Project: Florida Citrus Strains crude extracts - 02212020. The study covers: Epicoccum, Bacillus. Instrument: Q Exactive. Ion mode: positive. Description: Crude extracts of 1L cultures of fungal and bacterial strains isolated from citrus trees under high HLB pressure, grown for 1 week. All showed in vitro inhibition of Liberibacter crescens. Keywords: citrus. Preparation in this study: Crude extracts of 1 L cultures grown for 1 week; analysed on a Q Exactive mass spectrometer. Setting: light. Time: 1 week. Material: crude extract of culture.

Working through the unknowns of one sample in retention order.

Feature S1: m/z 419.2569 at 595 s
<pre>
moz 79.0550 | rel 35
moz 81.0708 | rel 153 | ion C6H9+
moz 83.0864 | rel 129 | ion C6H11+
moz 85.1024 | rel 24
moz 90.9777 | rel 15
moz 93.0707 | rel 52 | ion C7H9+
moz 95.0864 | rel 170 | ion C7H11+
moz 97.0656 | rel 27
moz 97.1020 | rel 95 | ion C7H13+
moz 98.9850 | rel 405 | ion H4O4P+
moz 107.0865 | rel 60 | ion C8H11+
moz 109.1019 | rel 104 | ion C8H13+
moz 111.0814 | rel 40 | ion C7H11O+
moz 111.1173 | rel 49 | ion C8H15+
moz 121.1017 | rel 154 | ion C9H13+
moz 123.1174 | rel 44 | ion C9H15+
moz 135.1172 | rel 139 | ion C10H15+
moz 137.1324 | rel 19
moz 139.1126 | rel 16
moz 149.0236 | rel 15
moz 149.1330 | rel 55 | ion C11H17+
moz 151.1491 | rel 32
moz 155.0109 | rel 999 | ion C3H8O5P+
moz 163.1486 | rel 17
moz 206.9308 | rel 21
moz 247.2430 | rel 83 | ion C18H31+
moz 265.2534 | rel 170 | ion C18H33O+
moz 266.9117 | rel 22
</pre>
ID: Tentatively CPA(18:1(9Z)/0:0), CCCCCCCCC=CCCCCCCCC(=O)OCC1COP(=O)(O)O1 or a related isomer (C21H39O6P, [M+H]+). Likely class: Glycerophospholipids.

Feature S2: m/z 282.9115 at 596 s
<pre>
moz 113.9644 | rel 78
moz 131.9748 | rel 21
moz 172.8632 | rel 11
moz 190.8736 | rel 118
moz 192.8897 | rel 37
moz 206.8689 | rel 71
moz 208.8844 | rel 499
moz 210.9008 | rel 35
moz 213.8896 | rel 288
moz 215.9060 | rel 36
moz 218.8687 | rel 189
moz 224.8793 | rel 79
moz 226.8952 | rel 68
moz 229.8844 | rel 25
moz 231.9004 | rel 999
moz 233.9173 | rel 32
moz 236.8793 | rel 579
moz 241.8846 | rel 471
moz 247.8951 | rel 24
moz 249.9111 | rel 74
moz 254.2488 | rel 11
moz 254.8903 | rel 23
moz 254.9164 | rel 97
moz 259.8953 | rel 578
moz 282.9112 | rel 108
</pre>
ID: Reads as inorganic or metal-containing ion.

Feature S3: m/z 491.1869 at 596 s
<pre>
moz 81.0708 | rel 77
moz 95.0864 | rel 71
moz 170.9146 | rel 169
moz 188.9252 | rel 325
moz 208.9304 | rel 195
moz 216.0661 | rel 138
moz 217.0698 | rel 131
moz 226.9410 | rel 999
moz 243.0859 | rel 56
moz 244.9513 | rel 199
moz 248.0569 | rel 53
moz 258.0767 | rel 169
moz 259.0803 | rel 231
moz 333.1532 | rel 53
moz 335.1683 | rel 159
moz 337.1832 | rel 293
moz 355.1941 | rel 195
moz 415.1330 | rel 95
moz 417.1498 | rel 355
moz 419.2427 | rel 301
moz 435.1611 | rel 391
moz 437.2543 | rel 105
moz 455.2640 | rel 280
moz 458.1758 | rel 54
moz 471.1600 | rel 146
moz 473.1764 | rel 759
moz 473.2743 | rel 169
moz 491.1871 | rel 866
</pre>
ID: Mass differences fit H2O to 473.1764. Small ions: 95.0864 C7H11+, 81.0708 C6H9+.

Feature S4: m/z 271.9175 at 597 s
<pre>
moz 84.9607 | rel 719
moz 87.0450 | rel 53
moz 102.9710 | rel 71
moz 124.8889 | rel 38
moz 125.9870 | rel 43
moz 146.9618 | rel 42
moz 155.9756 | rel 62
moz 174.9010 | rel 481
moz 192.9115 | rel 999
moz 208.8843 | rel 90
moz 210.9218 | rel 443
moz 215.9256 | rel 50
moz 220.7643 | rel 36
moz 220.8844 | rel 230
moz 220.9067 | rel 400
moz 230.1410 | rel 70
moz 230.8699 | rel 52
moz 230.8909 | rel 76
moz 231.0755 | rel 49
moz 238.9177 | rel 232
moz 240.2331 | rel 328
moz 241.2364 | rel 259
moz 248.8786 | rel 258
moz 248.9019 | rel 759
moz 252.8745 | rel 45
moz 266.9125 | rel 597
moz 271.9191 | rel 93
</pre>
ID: Reads as inorganic or metal-containing ion.

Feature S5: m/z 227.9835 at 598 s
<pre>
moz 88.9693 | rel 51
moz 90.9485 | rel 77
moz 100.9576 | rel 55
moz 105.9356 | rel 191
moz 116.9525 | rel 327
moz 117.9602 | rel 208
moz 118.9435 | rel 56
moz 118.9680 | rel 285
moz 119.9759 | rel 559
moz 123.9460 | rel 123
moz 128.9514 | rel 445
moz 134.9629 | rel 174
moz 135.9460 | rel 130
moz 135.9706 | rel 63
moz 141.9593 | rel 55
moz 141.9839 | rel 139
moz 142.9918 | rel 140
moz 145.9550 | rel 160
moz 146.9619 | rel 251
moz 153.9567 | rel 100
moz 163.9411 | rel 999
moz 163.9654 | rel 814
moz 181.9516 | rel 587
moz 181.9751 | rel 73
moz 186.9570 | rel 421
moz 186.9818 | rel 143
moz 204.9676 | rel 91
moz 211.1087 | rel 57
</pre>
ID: Reads as inorganic or metal-containing ion.

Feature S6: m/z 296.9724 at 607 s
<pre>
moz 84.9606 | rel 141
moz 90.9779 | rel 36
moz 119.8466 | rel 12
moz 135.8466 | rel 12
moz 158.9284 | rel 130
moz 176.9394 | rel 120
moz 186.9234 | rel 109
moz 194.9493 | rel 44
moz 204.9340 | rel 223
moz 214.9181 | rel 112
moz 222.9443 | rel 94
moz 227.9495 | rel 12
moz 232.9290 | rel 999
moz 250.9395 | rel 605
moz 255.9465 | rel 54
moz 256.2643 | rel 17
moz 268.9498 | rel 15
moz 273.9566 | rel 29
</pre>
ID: Reads as inorganic or metal-containing ion.

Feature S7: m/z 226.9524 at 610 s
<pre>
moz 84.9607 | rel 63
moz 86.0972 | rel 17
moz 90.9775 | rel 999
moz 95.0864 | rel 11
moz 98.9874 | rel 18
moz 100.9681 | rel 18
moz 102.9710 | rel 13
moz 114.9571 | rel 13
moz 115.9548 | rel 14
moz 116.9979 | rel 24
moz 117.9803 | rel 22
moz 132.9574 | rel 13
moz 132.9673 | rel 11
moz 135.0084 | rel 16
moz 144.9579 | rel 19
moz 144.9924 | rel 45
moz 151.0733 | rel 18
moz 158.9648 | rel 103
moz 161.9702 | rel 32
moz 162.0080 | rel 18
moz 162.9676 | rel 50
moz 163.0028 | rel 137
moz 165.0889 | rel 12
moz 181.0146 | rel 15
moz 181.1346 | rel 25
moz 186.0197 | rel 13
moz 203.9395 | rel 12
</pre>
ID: Reads as inorganic or metal-containing ion.

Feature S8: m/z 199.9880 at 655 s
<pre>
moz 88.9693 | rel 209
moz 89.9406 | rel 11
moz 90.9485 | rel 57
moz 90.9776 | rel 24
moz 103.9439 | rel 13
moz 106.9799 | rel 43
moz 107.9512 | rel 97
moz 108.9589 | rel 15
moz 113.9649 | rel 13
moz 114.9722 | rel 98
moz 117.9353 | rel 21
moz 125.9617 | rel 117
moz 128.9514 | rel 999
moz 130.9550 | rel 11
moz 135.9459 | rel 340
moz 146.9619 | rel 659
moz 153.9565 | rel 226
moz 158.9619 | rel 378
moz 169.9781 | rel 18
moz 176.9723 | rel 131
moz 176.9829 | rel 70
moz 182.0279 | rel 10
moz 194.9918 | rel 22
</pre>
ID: Reads as inorganic or metal-containing ion.
